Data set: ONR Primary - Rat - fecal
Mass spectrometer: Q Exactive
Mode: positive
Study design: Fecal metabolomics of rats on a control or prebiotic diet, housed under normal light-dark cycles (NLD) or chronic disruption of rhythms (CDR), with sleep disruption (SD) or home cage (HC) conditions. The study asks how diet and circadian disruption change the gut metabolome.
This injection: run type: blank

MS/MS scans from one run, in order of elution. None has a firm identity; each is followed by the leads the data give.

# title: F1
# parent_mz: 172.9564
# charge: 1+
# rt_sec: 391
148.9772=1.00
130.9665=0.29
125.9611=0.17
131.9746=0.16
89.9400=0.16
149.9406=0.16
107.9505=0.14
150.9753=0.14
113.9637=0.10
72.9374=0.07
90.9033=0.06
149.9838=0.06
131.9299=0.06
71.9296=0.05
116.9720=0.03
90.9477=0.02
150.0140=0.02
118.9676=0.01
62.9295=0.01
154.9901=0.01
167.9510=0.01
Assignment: Likely inorganic or metal-containing ion.

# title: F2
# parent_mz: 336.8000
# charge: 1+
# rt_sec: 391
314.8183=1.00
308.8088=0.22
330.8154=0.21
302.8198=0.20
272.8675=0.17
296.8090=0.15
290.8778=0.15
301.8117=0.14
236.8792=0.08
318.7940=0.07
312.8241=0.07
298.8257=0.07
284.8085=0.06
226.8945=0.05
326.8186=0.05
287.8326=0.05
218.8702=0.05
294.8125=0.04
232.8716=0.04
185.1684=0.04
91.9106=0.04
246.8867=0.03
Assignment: Likely inorganic or metal-containing ion.

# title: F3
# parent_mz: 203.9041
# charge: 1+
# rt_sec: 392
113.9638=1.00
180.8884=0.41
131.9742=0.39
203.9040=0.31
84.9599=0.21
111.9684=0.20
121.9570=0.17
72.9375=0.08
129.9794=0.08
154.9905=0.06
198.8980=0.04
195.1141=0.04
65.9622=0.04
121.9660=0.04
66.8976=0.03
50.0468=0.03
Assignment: Likely inorganic or metal-containing ion.

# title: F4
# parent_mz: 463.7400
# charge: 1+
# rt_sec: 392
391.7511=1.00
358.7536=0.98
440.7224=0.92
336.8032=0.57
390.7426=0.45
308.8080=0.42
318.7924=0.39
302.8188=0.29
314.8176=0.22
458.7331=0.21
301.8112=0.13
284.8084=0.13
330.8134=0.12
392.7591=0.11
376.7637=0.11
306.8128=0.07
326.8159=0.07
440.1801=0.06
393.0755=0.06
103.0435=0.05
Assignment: Likely inorganic or metal-containing ion.

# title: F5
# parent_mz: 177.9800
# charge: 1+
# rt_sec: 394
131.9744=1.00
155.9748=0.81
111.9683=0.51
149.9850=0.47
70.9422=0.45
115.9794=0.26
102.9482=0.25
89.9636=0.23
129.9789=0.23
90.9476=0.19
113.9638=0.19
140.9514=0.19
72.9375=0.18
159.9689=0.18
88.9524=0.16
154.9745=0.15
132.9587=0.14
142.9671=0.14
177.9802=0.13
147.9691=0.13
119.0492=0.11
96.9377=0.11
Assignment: Likely inorganic or metal-containing ion.

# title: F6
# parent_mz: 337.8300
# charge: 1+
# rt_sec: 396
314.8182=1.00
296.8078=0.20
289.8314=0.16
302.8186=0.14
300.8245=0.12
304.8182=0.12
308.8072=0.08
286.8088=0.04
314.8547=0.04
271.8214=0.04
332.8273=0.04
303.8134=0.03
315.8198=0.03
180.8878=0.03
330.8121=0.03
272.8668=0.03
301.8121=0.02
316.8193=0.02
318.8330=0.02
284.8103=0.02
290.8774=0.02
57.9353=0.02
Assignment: Likely inorganic or metal-containing ion.

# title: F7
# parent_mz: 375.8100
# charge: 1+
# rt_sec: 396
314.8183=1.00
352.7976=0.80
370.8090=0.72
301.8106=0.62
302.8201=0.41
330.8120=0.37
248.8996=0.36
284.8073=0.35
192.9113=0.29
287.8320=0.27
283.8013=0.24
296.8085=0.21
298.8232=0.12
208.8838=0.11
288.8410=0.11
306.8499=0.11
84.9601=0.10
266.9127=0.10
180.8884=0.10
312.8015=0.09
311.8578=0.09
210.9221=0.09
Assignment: Likely inorganic or metal-containing ion.

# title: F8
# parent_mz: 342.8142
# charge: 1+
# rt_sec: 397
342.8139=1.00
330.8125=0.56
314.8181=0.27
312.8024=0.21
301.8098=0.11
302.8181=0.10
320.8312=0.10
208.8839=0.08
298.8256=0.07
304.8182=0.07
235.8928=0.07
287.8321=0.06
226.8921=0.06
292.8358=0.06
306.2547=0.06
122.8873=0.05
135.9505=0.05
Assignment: Likely inorganic or metal-containing ion.

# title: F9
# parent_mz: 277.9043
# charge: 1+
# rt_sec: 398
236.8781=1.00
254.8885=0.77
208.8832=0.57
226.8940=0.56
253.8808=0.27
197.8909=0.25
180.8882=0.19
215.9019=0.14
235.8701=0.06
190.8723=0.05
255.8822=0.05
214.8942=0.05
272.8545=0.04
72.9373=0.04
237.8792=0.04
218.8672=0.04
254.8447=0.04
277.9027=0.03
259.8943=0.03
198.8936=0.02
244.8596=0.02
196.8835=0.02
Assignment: Likely inorganic or metal-containing ion.

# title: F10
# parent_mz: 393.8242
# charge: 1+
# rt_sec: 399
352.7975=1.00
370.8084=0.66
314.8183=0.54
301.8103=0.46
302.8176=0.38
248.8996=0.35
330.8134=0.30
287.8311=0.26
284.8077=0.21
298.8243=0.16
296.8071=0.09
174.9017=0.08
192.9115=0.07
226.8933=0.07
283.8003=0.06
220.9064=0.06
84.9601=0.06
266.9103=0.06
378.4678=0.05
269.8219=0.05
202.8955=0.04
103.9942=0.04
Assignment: Likely inorganic or metal-containing ion.

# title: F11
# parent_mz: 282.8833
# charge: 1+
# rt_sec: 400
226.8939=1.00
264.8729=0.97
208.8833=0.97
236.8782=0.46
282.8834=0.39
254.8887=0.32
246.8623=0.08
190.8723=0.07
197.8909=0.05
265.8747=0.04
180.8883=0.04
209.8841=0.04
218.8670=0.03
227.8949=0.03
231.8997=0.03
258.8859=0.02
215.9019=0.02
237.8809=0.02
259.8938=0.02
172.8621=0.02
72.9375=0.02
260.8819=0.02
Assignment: Likely inorganic or metal-containing ion.

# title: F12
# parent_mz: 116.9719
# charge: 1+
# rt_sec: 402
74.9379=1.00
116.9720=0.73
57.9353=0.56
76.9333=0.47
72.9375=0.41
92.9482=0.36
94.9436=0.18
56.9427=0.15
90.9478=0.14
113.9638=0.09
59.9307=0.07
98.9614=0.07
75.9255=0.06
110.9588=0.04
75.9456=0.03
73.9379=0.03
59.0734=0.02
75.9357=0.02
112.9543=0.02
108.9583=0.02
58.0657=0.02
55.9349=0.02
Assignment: Likely inorganic or metal-containing ion.

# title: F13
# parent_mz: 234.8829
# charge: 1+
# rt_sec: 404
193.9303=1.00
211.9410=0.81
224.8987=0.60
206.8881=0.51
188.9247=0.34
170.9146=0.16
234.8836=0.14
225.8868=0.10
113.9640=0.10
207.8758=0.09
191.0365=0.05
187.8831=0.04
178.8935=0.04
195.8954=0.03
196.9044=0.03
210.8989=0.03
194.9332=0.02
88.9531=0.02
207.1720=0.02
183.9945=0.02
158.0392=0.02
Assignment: Likely inorganic or metal-containing ion.

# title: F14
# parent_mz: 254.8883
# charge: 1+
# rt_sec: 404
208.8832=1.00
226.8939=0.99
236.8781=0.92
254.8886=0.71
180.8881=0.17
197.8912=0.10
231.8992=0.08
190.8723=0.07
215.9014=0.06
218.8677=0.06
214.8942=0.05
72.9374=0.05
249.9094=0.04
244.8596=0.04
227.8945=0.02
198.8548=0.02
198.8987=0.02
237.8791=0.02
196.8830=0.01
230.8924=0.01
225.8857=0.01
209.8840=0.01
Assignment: Likely inorganic or metal-containing ion.

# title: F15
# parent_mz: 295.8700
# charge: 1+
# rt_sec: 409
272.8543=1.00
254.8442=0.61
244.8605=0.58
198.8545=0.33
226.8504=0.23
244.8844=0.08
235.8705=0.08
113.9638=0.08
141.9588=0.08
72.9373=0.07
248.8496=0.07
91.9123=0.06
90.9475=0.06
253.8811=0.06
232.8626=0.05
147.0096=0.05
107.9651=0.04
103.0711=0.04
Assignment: Likely inorganic or metal-containing ion.

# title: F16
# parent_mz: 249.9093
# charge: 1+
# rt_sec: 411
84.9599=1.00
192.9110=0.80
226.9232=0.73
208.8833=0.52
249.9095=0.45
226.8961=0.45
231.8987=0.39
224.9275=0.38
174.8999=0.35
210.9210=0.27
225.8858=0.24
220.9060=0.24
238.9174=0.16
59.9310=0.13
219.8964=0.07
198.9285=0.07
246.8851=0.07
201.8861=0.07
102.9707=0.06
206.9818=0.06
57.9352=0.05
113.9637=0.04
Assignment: Likely inorganic or metal-containing ion.

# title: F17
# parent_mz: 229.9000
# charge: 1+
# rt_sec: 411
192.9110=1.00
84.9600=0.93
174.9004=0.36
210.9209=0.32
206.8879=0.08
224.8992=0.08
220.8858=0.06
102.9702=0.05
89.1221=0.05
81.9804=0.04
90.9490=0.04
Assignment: Likely inorganic or metal-containing ion.

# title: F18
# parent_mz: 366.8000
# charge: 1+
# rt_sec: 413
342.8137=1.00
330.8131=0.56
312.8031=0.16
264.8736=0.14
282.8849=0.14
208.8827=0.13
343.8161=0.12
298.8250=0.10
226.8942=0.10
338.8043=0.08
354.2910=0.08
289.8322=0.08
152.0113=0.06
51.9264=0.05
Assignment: Likely inorganic or metal-containing ion.

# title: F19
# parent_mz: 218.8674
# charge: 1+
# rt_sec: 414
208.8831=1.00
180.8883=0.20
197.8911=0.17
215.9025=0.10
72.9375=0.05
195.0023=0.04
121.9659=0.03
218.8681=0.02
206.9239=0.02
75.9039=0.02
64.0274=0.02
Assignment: Likely inorganic or metal-containing ion.

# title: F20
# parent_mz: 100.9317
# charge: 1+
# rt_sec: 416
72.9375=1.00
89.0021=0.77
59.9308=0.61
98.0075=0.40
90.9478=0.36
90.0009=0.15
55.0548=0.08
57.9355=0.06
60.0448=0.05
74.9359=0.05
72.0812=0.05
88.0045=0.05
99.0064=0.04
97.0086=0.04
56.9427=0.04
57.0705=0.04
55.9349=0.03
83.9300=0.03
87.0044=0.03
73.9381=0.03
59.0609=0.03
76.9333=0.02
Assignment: Probably not a sample metabolite as such: iron adduct ion, FeCHO2+.

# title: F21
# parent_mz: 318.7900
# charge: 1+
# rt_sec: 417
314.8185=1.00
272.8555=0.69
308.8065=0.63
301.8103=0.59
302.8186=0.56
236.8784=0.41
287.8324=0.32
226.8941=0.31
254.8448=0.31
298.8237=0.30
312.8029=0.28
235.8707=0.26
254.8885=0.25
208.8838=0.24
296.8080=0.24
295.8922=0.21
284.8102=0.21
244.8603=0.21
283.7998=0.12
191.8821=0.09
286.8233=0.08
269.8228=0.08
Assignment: Likely inorganic or metal-containing ion.

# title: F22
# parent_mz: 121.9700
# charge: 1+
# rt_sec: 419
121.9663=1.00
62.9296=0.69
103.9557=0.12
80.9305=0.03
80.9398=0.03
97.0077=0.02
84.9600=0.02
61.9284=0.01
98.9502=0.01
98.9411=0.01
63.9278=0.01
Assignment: Likely inorganic or metal-containing ion.
